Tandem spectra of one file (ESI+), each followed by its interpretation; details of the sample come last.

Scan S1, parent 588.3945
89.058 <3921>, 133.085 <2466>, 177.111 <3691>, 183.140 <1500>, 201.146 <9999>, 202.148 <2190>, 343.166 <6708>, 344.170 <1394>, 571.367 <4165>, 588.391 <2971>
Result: Ion formula probably C27H58NO12+. Retention time: 241 s.
Fragment ions: 89.058 = C4H9O2+; 133.085 = C6H13O3+; 177.111 = C8H17O4+; 201.146 = C11H21O3+; 571.367 = C27H55O12+ loss of NH3; 588.391 = C27H58NO12+ (precursor)

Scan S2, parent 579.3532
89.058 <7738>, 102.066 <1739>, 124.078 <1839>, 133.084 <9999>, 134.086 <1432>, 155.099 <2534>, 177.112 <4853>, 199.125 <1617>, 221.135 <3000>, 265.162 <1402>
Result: Ion formula probably C32H51O9+. This scan alone may not settle the call. Retention time: 239 s.
Fragment ions: 221.135 = C10H21O5+; 265.162 = C12H25O6+

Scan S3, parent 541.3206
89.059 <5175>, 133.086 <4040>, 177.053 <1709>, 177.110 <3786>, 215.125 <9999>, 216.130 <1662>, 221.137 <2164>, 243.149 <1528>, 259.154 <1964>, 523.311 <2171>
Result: Ion formula probably C25H49O12+. Retention time: 233 s.
Ranked candidates for C25H48O12 [M+H]+: 0.17 O=C(O)CCCCCCCC(=O)OCCOCCOCCOCCOCCOCCOCCOCCO (in silico); 0.83 none of these
Fragment ions: 89.059 = C4H9O2+; 133.086 = C6H13O3+; 177.053 = C10H9O3+; 177.110 = C8H17O4+; 215.125 = C11H19O4+; 221.137 = C10H21O5+; 259.154 = C13H23O5+; 523.311 = C25H47O11+ loss of H2O

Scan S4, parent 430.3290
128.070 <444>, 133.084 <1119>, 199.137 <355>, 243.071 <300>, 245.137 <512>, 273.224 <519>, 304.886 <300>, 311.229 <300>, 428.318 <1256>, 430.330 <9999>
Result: Ion formula probably C27H44NO3+. This scan alone may not settle the call. Retention time: 240 s.

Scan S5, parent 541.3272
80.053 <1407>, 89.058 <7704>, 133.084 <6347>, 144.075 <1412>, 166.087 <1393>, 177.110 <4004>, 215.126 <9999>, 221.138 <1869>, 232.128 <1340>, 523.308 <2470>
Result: Ion formula probably C25H49O12+. Retention time: 234 s.
Ranked candidates for C25H48O12 [M+H]+: 0.17 O=C(O)CCCCCCCC(=O)OCCOCCOCCOCCOCCOCCOCCOCCO (in silico); 0.83 none of these
Fragment ions: 89.058 = C4H9O2+; 133.084 = C6H13O3+; 177.110 = C8H17O4+; 215.126 = C11H19O4+; 221.138 = C10H21O5+; 523.308 = C25H47O11+ loss of H2O

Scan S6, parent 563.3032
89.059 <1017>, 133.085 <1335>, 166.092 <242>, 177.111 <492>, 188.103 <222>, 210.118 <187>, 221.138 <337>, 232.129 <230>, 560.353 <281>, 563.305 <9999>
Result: Likely formula C25H48O12 ([M+Na]+, ion C25H48NaO12+). Another ion of the same compound would help confirm this. Retention time: 235 s.
Fragment ions: 89.059 = C4H9O2+; 133.085 = C6H13O3+; 177.111 = C8H17O4+; 221.138 = C10H21O5+; 563.305 = C25H48NaO12+ (precursor)

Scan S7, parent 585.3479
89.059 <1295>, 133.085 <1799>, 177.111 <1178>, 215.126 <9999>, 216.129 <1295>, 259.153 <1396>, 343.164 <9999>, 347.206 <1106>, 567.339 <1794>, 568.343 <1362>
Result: Likely formula C27H52O13 ([M+H]+, ion C27H53O13+). This scan alone may not settle the call. Retention time: 236 s.
Ranked candidates for C27H52O13 [M+H]+: 0.07 O=C(O)CCCCCCCC(=O)OCCOCCOCCOCCOCCOCCOCCOCCOCCO (in silico); 0.05 C#CCOCCOCCOCCOCCOCCOCCOCCOCCOCCOCCOCCOCCO; 0.88 none of these
Fragment ions: 89.059 = C4H9O2+; 133.085 = C6H13O3+; 177.111 = C8H17O4+; 215.126 = C11H19O4+; 259.153 = C13H23O5+; 347.206 = C17H31O7+

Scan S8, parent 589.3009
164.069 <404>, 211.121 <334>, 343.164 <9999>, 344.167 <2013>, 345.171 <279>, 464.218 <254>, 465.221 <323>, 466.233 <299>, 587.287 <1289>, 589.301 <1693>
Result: [M+H]+ of C33H40N4O6; best candidate, uncertain: C=CC1=C(C)C(CC2=NC(=Cc3[nH]c(CC4NC(=O)C(C)=C4CC)c(C)c3CCC(=O)O)C(CCC(=O)O)=C2C)NC1=O. Class: Tetrapyrroles and derivatives. Retention time: 232 s.
Ranked candidates for C33H40N4O6 [M+H]+: 0.59 C=CC1=C(C)C(CC2=NC(=Cc3[nH]c(CC4NC(=O)C(C)=C4CC)c(C)c3CCC(=O)O)C(CCC(=O)O)=C2C)NC1=O; 0.41 none of these
Fragment ions: 164.069 = C9H10NO2+; 589.301 = C33H41N4O6+ (precursor)

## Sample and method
Species: Homo sapiens
MS platform: maXis impact HD
Study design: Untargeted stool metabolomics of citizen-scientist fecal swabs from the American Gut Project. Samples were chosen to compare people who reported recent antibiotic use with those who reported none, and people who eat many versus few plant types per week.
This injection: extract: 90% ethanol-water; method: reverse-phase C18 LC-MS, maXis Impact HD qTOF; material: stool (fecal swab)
Study: American Gut Phase 1 - Metabolomics
Tags: human, stool, fecal, metabolome
Accession: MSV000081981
